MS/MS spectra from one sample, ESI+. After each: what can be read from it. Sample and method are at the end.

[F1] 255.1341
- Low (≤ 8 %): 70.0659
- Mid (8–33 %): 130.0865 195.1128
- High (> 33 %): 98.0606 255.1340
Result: Likely formula C12H18N2O4 ([M+H]+, ion C12H19N2O4+). Estimated probability 0.90. Elutes at 250 s.
Fragment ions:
  255.1340 = C12H19N2O4+ (precursor)
  195.1128 = C10H15N2O2+ (C2H4O2 lost)
  130.0865 = C6H12NO2+
  98.0606 = C5H8NO+
  70.0659 = C4H8N+
Possible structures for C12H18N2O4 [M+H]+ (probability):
  0.10 COC(=O)C1CCCN1C(=O)C1CCCC(=O)N1
  0.90 not listed

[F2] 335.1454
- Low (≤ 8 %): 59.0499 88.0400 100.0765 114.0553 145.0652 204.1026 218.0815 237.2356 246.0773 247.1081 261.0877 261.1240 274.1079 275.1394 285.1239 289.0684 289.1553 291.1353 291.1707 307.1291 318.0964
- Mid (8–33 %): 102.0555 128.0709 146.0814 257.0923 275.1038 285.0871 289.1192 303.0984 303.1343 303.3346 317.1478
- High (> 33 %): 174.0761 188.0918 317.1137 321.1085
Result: Fragments with one fitting formula: 146.0814 C6H12NO3+, 128.0709 C6H10NO2+, 114.0553 C5H8NO2+, 102.0555 C4H8NO2+, 88.0400 C3H6NO2+, 59.0499 C3H7O+. No confident formula. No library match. Elutes at 251 s.

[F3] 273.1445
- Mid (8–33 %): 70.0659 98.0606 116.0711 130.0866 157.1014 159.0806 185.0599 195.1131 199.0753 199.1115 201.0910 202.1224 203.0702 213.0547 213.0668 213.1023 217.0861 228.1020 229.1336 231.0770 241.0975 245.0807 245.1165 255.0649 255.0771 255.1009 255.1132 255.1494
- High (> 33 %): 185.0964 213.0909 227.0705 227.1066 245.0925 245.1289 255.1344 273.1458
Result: Ion formula probably C12H21N2O5+. Elutes at 254 s.

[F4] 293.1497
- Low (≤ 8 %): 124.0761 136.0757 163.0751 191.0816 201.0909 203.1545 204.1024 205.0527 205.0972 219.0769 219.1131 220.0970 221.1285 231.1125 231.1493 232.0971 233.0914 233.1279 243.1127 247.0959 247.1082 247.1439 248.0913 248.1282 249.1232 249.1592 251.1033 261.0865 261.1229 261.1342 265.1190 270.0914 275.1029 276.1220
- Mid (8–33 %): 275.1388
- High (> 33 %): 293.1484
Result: Neutral losses: H2O to 275.1388, CH4O to 261.1229, CO2 to 249.1592, C2H6O to 247.1082. Fragments with one fitting formula: 136.0757 C8H10NO+, 124.0761 C7H10NO+. No confident formula. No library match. Elutes at 270 s.

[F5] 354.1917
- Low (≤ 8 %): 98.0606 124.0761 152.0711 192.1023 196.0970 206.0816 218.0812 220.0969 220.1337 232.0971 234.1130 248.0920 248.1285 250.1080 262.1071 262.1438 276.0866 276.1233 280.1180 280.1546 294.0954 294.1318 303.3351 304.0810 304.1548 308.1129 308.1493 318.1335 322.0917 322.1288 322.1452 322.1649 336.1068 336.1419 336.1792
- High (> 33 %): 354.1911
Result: Neutral losses: C2H6O to 308.1493. Fragments with one fitting formula: 152.0711 C8H10NO2+, 124.0761 C7H10NO+, 98.0606 C5H8NO+. No confident formula. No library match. Elutes at 276 s.

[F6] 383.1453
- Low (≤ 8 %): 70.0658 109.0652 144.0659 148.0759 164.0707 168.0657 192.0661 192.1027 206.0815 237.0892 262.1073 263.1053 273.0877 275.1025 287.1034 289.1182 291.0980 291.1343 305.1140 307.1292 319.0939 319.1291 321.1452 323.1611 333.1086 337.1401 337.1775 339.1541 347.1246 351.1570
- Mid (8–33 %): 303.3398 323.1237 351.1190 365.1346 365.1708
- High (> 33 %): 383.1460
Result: Likely formula C17H22N2O8 ([M+H]+, ion C17H23N2O8+). Estimated probability 0.86. Elutes at 277 s.
Fragment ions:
  383.1460 = C17H23N2O8+ (precursor)
  365.1346 = C17H21N2O7+ (H2O lost)
  351.1190 = C16H19N2O7+ (CH4O lost)
  347.1246 = C17H19N2O6+ (2 H2O lost)
  337.1401 = C16H21N2O6+ (CH2O2 lost)
  333.1086 = C16H17N2O6+ (CH6O2 lost)
  323.1237 = C15H19N2O6+ (C2H4O2 lost)
  321.1452 = C16H21N2O5+ (CH2O3 lost)
  319.1291 = C16H19N2O5+ (CH2O2 + H2O lost)
  319.0939 = C15H15N2O6+ (C2H8O2 lost)
  307.1292 = C15H19N2O5+ (C2H4O3 lost)
  305.1140 = C15H17N2O5+ (C2H6O3 lost)
  291.1343 = C15H19N2O4+ (C2H4O4 lost)
  291.0980 = C14H15N2O5+ (C3H8O3 lost)
  289.1182 = C15H17N2O4+ (C2H6O4 lost)
  287.1034 = C15H15N2O4+ (C2H8O4 lost)
  275.1025 = C14H15N2O4+
  273.0877 = C14H13N2O4+
  262.1073 = C14H16NO4+
  206.0815 = C11H12NO3+
  192.1027 = C11H14NO2+
  192.0661 = C10H10NO3+
  168.0657 = C8H10NO3+
  164.0707 = C9H10NO2+
  148.0759 = C9H10NO+
  144.0659 = C6H10NO3+
  109.0652 = C7H9O+
  70.0658 = C4H8N+

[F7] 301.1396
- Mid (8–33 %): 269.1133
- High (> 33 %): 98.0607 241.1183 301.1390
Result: Ion formula probably C13H21N2O6+. Estimated probability 0.56. Elutes at 283 s.
Fragment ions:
  301.1390 = C13H21N2O6+ (precursor)
  269.1133 = C12H17N2O5+ (CH4O lost)
  241.1183 = C11H17N2O4+ (C2H4O2 lost)
  98.0607 = C5H8NO+

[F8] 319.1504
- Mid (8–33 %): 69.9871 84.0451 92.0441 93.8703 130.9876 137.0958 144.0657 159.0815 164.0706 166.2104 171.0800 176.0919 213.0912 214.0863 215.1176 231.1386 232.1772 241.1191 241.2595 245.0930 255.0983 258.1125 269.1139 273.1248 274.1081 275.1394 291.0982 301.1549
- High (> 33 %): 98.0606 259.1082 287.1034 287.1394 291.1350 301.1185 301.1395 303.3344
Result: Neutral losses: H2O to 301.1395. Fragments with one fitting formula: 144.0657 C6H10NO3+, 98.0606 C5H8NO+, 84.0451 C4H6NO+. No confident formula. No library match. Elutes at 285 s.

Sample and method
Listed for the study as a whole: Synechococcus, environmental samples
Mass spectrometer: Orbitrap QExactive HF
Preparation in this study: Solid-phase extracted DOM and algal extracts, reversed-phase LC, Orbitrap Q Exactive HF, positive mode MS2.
Run details: material: mixture of algal extract and marine DOM
Dataset: DOM Interlab-LCMS 2021 - lab15
Accession: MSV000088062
